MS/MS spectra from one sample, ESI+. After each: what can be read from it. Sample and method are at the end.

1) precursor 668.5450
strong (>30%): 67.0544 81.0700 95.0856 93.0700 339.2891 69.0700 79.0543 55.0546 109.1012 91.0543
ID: Ion formula probably C39H74NO7+. RT = 3.9 min.
Assigned peaks: 339.2891: C21H39O3+; 109.1012: C8H13+; 95.0856: C7H11+; 93.0700: C7H9+; 91.0543: C7H7+; 81.0700: C6H9+; 79.0543: C6H7+; 69.0700: C5H9+; 67.0544: C5H7+; 55.0546: C4H7+

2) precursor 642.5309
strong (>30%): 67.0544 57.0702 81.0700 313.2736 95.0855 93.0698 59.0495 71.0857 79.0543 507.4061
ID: C37H72NO7+; most likely C37H68O7 as [M+NH4]+. No structure assigned. This ion alone may not settle the call. RT = 3.9 min.
Assigned peaks: 313.2736: C19H37O3+; 95.0855: C7H11+; 93.0698: C7H9+; 81.0700: C6H9+; 79.0543: C6H7+; 71.0857: C5H11+; 67.0544: C5H7+; 59.0495: C3H7O+; 57.0702: C4H9+

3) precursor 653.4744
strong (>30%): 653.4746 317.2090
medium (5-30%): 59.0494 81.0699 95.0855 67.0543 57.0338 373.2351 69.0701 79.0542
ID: Ion formula probably C39H66NaO6+. RT = 3.9 min.
Assigned peaks: 653.4746: precursor; 373.2351: C21H34NaO4+; 317.2090: C18H30NaO3+; 95.0855: C7H11+; 81.0699: C6H9+; 79.0542: C6H7+; 69.0701: C5H9+; 67.0543: C5H7+; 59.0494: C3H7O+; 57.0338: C3H5O+

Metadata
Sample origin: Mus musculus
Acquired on: Q Exactive
Sample: material: small intestine tissue; setting: ileum; distance from anus: 10 cm; health: healthy; method: C8 reverse phase, positive mode, Q Exactive ddMS2; time: 12 days post infection; treatment: uninfected control
Study: Mice GIMap Small-Intestine Positive
